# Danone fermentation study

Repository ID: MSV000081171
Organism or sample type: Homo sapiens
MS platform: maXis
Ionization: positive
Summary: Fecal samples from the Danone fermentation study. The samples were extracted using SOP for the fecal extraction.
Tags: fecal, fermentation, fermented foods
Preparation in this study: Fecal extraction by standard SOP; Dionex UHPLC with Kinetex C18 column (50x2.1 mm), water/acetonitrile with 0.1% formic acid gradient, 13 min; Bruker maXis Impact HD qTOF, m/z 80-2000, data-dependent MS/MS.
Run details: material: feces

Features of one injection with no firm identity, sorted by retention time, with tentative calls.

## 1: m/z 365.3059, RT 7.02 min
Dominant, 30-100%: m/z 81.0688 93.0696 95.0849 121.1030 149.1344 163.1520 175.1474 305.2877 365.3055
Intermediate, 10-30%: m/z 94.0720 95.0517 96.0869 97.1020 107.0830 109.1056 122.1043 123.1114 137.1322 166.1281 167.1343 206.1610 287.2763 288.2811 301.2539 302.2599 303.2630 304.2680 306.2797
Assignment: The ion is C23H41O3+.

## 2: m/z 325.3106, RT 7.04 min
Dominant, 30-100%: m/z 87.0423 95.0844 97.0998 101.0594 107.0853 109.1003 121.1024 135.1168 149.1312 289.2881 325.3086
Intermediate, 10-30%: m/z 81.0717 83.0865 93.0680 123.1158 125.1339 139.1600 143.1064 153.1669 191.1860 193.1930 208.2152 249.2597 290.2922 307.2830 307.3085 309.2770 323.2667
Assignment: The ion is C21H41O2+.

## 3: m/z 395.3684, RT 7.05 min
Dominant, 30-100%: m/z 395.3683 [C29H47+ (precursor)]
Intermediate, 10-30%: m/z 133.1008 [C10H13+] 145.1012 [C11H13+] 159.1170 [C12H15+]
Minor, 0-10%: m/z 81.0700 [C6H9+] 85.1009 [C6H13+] 93.0694 [C7H9+] 95.0854 [C7H11+] 97.1010 [C7H13+] 99.1155 105.0698 [C8H9+] 107.0853 [C8H11+] 111.1165 [C8H15+] 119.0856 [C9H11+] 131.0861 [C10H11+] 135.1161 [C10H15+] 147.1175 [C11H15+] 157.1004 [C12H13+] 161.1319 [C12H17+] 173.1329 [C13H17+] 187.1470 199.1482 [C15H19+ (loss of C14H28)] 201.1631 [C15H21+ (loss of C14H26)] 213.1637 [C16H21+ (loss of C13H26)] 227.1803 [C17H23+ (loss of C12H24)] 241.1942 [C18H25+ (loss of C11H22)] 255.2091 275.2728 [C20H35+ (loss of C9H12)]
Assignment: Ion formula probably C29H47+.
Possible structures (probability): Ikshusterol, CCC(CCC(C)C1CCC2C3C(O)C=C4CC(O)CCC4(C)C3CCC12C)C(C)C as [M+H-2H2O]+: 0.19; Stigmast-4-ene-3,6-diol, CCC(CCC(C)C1CCC2C3CC(O)C4=CC(O)CCC4(C)C3CCC12C)C(C)C as [M+H-2H2O]+: 0.04; CCC(CCC(C)C1CCC2C3C=CC4=CC=CCC4(C)C3CCC12C)C(C)C as [M+H]+: 0.04; something else: 0.73

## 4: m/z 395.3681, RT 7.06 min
Dominant, 30-100%: m/z 395.3681 [C29H47+ (precursor)]
Intermediate, 10-30%: m/z 81.0704 [C6H9+] 133.1013 [C10H13+] 145.1013 [C11H13+] 159.1162 [C12H15+]
Minor, 0-10%: m/z 85.1004 [C6H13+] 95.0846 [C7H11+] 109.1018 [C8H13+] 111.1164 [C8H15+] 117.0690 [C9H9+] 119.0864 [C9H11+] 121.1018 [C9H13+] 123.1165 [C9H15+] 131.0860 [C10H11+] 135.1170 [C10H15+] 147.1167 [C11H15+] 151.1487 [C11H19+] 157.1020 [C12H13+] 161.1318 [C12H17+] 173.1327 [C13H17+] 187.1469 199.1489 [C15H19+ (loss of C14H28)] 213.1654 227.1800 [C17H23+ (loss of C12H24)] 241.1941 [C18H25+ (loss of C11H22)] 255.2099 [C19H27+ (loss of C10H20)] 275.2764 301.2531
Assignment: Ion formula probably C29H47+. Likely class: Steroids and steroid derivatives.
Possible structures (probability): Ikshusterol, CCC(CCC(C)C1CCC2C3C(O)C=C4CC(O)CCC4(C)C3CCC12C)C(C)C as [M+H-2H2O]+: 0.19; Stigmast-4-ene-3,6-diol, CCC(CCC(C)C1CCC2C3CC(O)C4=CC(O)CCC4(C)C3CCC12C)C(C)C as [M+H-2H2O]+: 0.04; CCC(CCC(C)C1CCC2C3C=CC4=CC=CCC4(C)C3CCC12C)C(C)C as [M+H]+: 0.04; something else: 0.73

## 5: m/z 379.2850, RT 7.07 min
Dominant, 30-100%: m/z 113.0597 [C6H9O2+] 301.2533 [C21H33O+ (loss of C2H6O3)] 319.2641 [C21H35O2+ (loss of C2H4O2)]
Intermediate, 10-30%: m/z 81.0336 [C5H5O+] 81.0695 [C6H9+] 87.0442 [C4H7O2+] 95.0491 [C6H7O+] 95.0859 [C7H11+] 121.1014 [C9H13+] 135.1169 [C10H15+] 219.2097 223.1696 [C14H23O2+ (loss of C9H16O2)] 302.2563
Minor, 0-10%: m/z 93.0698 [C7H9+] 107.0487 [C7H7O+] 109.1013 [C8H13+] 119.0865 [C9H11+] 133.1010 [C10H13+] 145.1026 147.1169 [C11H15+] 149.1333 [C11H17+] 183.1376 [C11H19O2+ (loss of C12H20O2)] 205.1589 [C14H21O+ (loss of C9H18O3)] 245.2267 [C18H29+ (loss of C5H10O4)] 283.2451 320.2664 361.2764 379.2798
Assignment: [M+H]+ of C23H38O4; a weak lead is Persenone A, CCCCCC=CCC=CCCCCCC=CC(=O)CC(O)COC(C)=O or something close to it.
Possible structures for C23H38O4 [M+H]+ (probability): Persenone A, CCCCCC=CCC=CCCCCCC=CC(=O)CC(O)COC(C)=O: 0.52; something else: 0.48

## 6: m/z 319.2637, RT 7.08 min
Dominant, 30-100%: m/z 113.0594 [C6H9O2+] 319.2636 [C21H35O2+ (precursor)]
Intermediate, 10-30%: m/z 81.0709 [C6H9+] 87.0432 [C4H7O2+] 93.0686 95.0488 [C6H7O+] 95.0858 [C7H11+] 121.1013 [C9H13+ (loss of C12H22O2)] 123.1169 [C9H15+ (loss of C12H20O2)] 135.1159 223.1669 245.2290
Minor, 0-10%: m/z 79.0555 81.0343 [C5H5O+] 83.0852 [C6H11+] 107.0843 117.0680 131.0837 145.0997 147.1138 159.1182 161.1336 163.1470 173.1325 [C13H17+ (loss of C8H18O2)] 175.1486 [C13H19+ (loss of C8H16O2)] 183.1394 246.2333 301.2508
Assignment: The ion is C21H35O2+. This scan alone may not settle the call.
Possible structures for C21H34O2 [M+H]+ (probability): 3alpha-hydroxy-5alpha-pregnan-20-one, CC(=O)C1CCC2C3CCC4CC(O)CCC4(C)C3CCC12C: 0.29; 5alpha-pregnan-20beta-ol-3-one, CC(O)C1CCC2C3CCC4CC(=O)CCC4(C)C3CCC12C: 0.08; CC1CC(=O)CC2CCC3C(CCC4(C)C3CCC4(C)O)C12C: 0.07; something else: 0.56

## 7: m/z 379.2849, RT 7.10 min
Dominant, 30-100%: m/z 95.0497 [C6H7O+] 113.0598 [C6H9O2+] 301.2528 [C21H33O+ (loss of C2H6O3)] 319.2648 [C21H35O2+ (loss of C2H4O2)]
Intermediate, 10-30%: m/z 81.0333 [C5H5O+] 81.0696 [C6H9+] 87.0429 95.0858 [C7H11+] 121.1013 [C9H13+] 135.1174 [C10H15+] 219.2101 [C16H27+ (loss of C7H12O4)] 245.2264 [C18H29+ (loss of C5H10O4)] 283.2418 [C21H31+ (loss of C2H8O4)] 302.2562 379.2820 [C23H39O4+ (precursor)]
Minor, 0-10%: m/z 79.0551 [C6H7+] 91.0543 [C7H7+] 93.0702 [C7H9+] 107.0489 [C7H7O+] 107.0837 109.1010 [C8H13+] 119.0841 123.1173 [C9H15+] 133.1013 [C10H13+] 147.1184 149.1357 223.1685 [C14H23O2+ (loss of C9H16O2)] 320.2672
Assignment: [M+H]+ of C23H38O4; a weak lead is Persenone A, CCCCCC=CCC=CCCCCCC=CC(=O)CC(O)COC(C)=O or something close to it.
Possible structures for C23H38O4 [M+H]+ (probability): Persenone A, CCCCCC=CCC=CCCCCCC=CC(=O)CC(O)COC(C)=O: 0.52; something else: 0.48

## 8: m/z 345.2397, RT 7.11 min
Dominant, 30-100%: m/z 163.0752 [C10H11O2+ (loss of C10H23NaO)] 345.2394 [C20H34NaO3+ (precursor)]
Intermediate, 10-30%: m/z 105.0344 [C7H5O+]
Minor, 0-10%: m/z 83.0863 [C6H11+] 89.0579 93.0673 95.0891 106.0364 135.0402 137.1310 149.0597 157.1239 160.0868 163.1447 164.0819 165.0840 209.1924 223.1669 [C12H24NaO2+ (loss of C8H10O)] 247.0112 256.1842 257.2691 264.1938 325.3053 326.2831 326.3157 343.1703
Assignment: Ion formula probably C20H34NaO3+. This scan alone may not settle the call.

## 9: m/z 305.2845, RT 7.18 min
Dominant, 30-100%: m/z 305.2842 [C21H37O+ (precursor)]
Intermediate, 10-30%: m/z 81.0330 [C5H5O+] 81.0697 [C6H9+] 93.0696 [C7H9+]
Minor, 0-10%: m/z 79.0560 83.0854 [C6H11+] 85.0652 [C5H9O+] 91.0542 [C7H7+] 95.0851 [C7H11+] 97.0651 [C6H9O+] 97.1011 [C7H13+] 105.0698 [C8H9+] 107.0876 109.1002 121.0849 121.1024 123.1169 [C9H15+ (loss of C12H22O)] 125.0978 135.1184 137.0913 137.1321 [C10H17+ (loss of C11H20O)] 147.1150 151.1508 161.1325 [C12H17+ (loss of C9H20O)] 165.1644 [C12H21+ (loss of C9H16O)] 205.1937 287.2708 288.2771
Assignment: Ion formula probably C21H37O+.
Possible structures for C21H36O [M+H]+ (probability): 17alpha-hydroxy-C21-steroid, CCC1(O)CCC2C3CCC4CCCCC4(C)C3CCC21C: 0.21; 2-methylicosa-2,6,9-trienal, CCCCCCCCCCC=CCC=CCCC=C(C)C=O: 0.06; CCC12CCC(C)(O)CC1CCC1C3CCCC3(C)CCC12: 0.06; something else: 0.67

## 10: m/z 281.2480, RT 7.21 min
Dominant, 30-100%: m/z 83.0859 [C6H11+ (loss of C12H22O2)] 97.1006 [C7H13+ (loss of C11H20O2)] 109.1006 [C8H13+ (loss of C10H20O2)] 111.1172 [C8H15+ (loss of C10H18O2)] 245.2251 263.2380 [C18H31O+ (loss of H2O)]
Intermediate, 10-30%: m/z 93.0681 95.0867 107.0838 119.0856 [C9H11+ (loss of C9H22O2)] 121.1014 [C9H13+ (loss of C9H20O2)] 125.1313 133.1012 [C10H13+ (loss of C8H20O2)] 147.1157 149.1315 151.1103 153.1299 161.1315 163.1499 165.1264 165.1635 [C12H21+ (loss of C6H12O2)] 171.1386 [C10H19O2+ (loss of C8H14)] 179.1807 189.1633 193.1578 [C13H21O+ (loss of C5H12O)] 246.2314 264.2408 281.2471 [C18H33O2+ (precursor)]
Assignment: The ion is C18H33O2+. This scan alone may not settle the call.

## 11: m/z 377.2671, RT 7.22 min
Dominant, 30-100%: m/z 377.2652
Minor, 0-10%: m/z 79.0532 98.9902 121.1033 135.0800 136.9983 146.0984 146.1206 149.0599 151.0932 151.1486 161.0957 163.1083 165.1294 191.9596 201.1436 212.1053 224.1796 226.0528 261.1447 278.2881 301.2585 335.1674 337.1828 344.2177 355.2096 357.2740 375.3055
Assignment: Ion formula probably C21H38NaO4+. This scan alone may not settle the call.

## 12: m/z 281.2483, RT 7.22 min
Dominant, 30-100%: m/z 83.0858 [C6H11+ (loss of C12H22O2)] 95.0845 97.1010 [C7H13+ (loss of C11H20O2)] 111.1164 [C8H15+ (loss of C10H18O2)] 245.2267 [C18H29+ (loss of 2 H2O)] 263.2369 [C18H31O+ (loss of H2O)]
Intermediate, 10-30%: m/z 81.0696 [C6H9+] 109.1024 121.1034 123.1155 125.1321 [C9H17+ (loss of C9H16O2)] 133.1031 135.1176 [C10H15+ (loss of C8H18O2)] 139.1483 [C10H19+ (loss of C8H14O2)] 147.1175 [C11H15+ (loss of C7H18O2)] 149.1342 151.1126 [C10H15O+ (loss of C8H18O)] 161.1326 163.1491 [C12H19+ (loss of C6H14O2)] 165.1272 [C11H17O+ (loss of C7H16O)] 167.1445 175.1479 179.1455 193.1581 [C13H21O+ (loss of C5H12O)] 246.2284 264.2403 281.2491 [C18H33O2+ (precursor)]
Minor, 0-10%: m/z 153.1618
Assignment: Ion C18H33O2+, likely [M+H]+ of C18H32O2; structure open. Likely class: Fatty Acyls.

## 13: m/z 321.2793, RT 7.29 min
Dominant, 30-100%: m/z 321.2806 [C21H37O2+ (precursor)]
Intermediate, 10-30%: m/z 79.0549 [C6H7+] 81.0330 [C5H5O+] 81.0708 [C6H9+] 93.0706 [C7H9+] 95.0857 [C7H11+] 107.0852 [C8H11+] 109.1016 [C8H13+] 133.1025 303.2668
Minor, 0-10%: m/z 87.0437 [C4H7O2+] 95.0495 [C6H7O+] 97.0645 [C6H9O+] 97.1002 105.0678 113.0578 119.0857 [C9H11+] 121.0973 123.1186 135.1147 145.0804 151.1455 161.1292 165.1653 203.1787 [C15H23+ (loss of C6H14O2)] 285.2573 [C21H33+ (loss of 2 H2O)] 286.2573 304.2701
Assignment: The ion is C21H37O2+. This scan alone may not settle the call.
Possible structures for C21H36O2 [M+H]+ (probability): pregnanediol, CC(O)C1CCC2C3CCC4CC(O)CCC4(C)C3CCC12C: 0.23; CC1(O)CCC2(C)C(CCC3C2CCC2(C)C3CCC2(C)O)C1: 0.07; something else: 0.70

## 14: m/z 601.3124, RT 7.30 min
Dominant, 30-100%: m/z 601.3118 [C28H51NaO10P+ (precursor)]
Intermediate, 10-30%: m/z 315.0963 [C12H21NaO6P+] 409.2610
Minor, 0-10%: m/z 159.0170 177.0292 [C4H11NaO4P+] 179.0687 [C8H12NaO3+] 180.0716 213.0370 [C7H10NaO6+] 259.0355 316.1007 321.2801 [C21H37O2+] 409.7627 410.2621 410.7599 411.2614 437.2219 438.2243 443.1772 445.1936 471.1797 472.1724 499.2428 [C23H41NaO8P+ (loss of C5H10O2)] 500.2447 501.2575 [C23H43NaO8P+ (loss of C5H8O2)] 527.2376 [C24H41NaO9P+ (loss of C4H10O)] 528.2402 545.2479 [C24H43NaO10P+ (loss of C4H8)] 546.2475
Assignment: Ion C28H51NaO10P+, likely [M+Na]+ of C28H51O10P; structure open. This scan alone may not settle the call.

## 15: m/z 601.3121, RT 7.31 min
Dominant, 30-100%: m/z 601.3121 [C28H51NaO10P+ (precursor)]
Intermediate, 10-30%: m/z 315.0971 [C12H21NaO6P+]
Minor, 0-10%: m/z 177.0273 179.0678 [C8H12NaO3+] 213.0300 241.0242 [C8H11NaO5P+] 259.0343 [C8H13NaO6P+] 316.1009 409.2603 [C23H37O6+ (loss of C5H14NaO4P)] 409.7629 410.2604 410.7608 427.1863 [C19H33NaO7P+ (loss of C9H18O3)] 443.1824 [C19H33NaO8P+ (loss of C9H18O2)] 445.1985 471.1765 [C20H33NaO9P+ (loss of C8H18O)] 472.1784 499.2430 [C23H41NaO8P+ (loss of C5H10O2)] 500.2469 501.2586 [C23H43NaO8P+ (loss of C5H8O2)] 527.2385 [C24H41NaO9P+ (loss of C4H10O)] 528.2416 545.2510 [C24H43NaO10P+ (loss of C4H8)] 546.2534
Assignment: Ion C28H51NaO10P+, likely [M+Na]+ of C28H51O10P; structure open.
